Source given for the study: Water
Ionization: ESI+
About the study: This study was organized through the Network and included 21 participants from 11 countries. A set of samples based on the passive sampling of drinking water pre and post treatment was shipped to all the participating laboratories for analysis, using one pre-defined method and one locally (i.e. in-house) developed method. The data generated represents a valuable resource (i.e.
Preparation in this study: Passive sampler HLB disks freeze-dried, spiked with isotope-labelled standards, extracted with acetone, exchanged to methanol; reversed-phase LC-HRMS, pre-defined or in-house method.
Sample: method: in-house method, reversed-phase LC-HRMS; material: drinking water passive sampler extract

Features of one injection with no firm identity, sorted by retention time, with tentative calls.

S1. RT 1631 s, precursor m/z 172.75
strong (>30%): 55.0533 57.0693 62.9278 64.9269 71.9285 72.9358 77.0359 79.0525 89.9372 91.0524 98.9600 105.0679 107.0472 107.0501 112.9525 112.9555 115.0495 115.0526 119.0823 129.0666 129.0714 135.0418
Unassigned.

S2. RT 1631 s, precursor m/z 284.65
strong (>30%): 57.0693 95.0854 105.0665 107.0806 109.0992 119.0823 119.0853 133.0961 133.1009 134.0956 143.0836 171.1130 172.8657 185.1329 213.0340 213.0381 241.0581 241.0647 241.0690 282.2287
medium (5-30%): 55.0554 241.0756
Unknown.

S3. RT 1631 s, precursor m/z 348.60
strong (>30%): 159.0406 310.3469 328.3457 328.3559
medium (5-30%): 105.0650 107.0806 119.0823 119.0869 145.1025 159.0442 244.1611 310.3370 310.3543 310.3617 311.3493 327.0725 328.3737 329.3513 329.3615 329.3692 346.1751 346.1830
No confident match or formula.

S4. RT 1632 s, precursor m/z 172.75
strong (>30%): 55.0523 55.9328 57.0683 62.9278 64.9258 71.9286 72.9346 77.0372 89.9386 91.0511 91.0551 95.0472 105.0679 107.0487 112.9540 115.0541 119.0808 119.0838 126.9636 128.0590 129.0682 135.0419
Unknown.

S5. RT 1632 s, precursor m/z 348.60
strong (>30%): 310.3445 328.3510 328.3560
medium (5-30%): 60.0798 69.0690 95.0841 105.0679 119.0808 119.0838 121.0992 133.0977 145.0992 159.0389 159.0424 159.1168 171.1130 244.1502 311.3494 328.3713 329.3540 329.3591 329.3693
Unknown.

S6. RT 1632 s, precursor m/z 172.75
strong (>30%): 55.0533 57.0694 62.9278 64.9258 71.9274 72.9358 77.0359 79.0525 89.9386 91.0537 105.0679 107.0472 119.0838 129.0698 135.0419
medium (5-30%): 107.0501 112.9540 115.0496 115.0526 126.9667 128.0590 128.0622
Not annotated.

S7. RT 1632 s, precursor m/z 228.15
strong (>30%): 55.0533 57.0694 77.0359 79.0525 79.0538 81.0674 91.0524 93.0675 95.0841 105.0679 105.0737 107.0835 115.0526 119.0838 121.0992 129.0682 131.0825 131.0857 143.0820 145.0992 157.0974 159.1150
By mass alone: 131.0857 C10H11+.

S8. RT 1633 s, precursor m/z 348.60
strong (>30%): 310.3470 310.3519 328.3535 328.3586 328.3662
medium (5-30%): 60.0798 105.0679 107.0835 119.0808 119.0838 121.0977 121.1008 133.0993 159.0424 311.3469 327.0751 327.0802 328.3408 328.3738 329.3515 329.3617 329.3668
By mass alone: 121.0977 C4H13N2O2+.

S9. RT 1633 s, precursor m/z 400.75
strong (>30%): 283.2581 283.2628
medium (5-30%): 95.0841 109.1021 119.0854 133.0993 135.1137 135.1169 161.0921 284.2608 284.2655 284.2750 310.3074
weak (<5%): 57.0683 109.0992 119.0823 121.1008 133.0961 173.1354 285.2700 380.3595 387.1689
By mass alone: 161.0921 C6H13N2O3+, 135.1169 C10H15+, 119.0854 C9H11+.

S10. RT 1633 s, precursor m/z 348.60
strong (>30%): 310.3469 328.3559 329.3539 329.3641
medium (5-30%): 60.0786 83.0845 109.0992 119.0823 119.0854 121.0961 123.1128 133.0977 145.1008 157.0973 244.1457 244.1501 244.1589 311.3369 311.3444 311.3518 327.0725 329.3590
By mass alone: 119.0854 C9H11+.

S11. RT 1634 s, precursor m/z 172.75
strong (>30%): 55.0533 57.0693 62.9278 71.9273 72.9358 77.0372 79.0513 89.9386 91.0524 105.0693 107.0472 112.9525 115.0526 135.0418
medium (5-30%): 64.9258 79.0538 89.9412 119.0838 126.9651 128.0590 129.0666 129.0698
No annotation.

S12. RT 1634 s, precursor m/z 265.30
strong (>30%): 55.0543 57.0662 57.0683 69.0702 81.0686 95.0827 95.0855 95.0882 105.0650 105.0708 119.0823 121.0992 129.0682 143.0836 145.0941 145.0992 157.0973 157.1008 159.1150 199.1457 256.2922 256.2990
By mass alone: 55.0543 C4H7+.

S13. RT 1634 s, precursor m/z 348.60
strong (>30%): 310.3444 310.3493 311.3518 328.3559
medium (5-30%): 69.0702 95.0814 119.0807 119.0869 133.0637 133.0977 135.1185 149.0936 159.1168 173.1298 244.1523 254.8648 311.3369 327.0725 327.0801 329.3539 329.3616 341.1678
By mass alone: 69.0702 C5H9+.

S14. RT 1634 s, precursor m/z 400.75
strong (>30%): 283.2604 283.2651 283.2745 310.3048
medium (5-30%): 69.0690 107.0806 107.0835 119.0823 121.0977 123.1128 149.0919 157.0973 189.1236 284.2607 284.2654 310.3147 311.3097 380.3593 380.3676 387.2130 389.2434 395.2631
By mass alone: 149.0919 C5H13N2O3+, 121.0977 C4H13N2O2+.

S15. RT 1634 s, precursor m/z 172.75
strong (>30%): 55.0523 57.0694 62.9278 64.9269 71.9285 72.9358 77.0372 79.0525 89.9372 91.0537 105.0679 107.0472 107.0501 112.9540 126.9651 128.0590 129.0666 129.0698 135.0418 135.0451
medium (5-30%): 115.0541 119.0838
No confident match or formula.
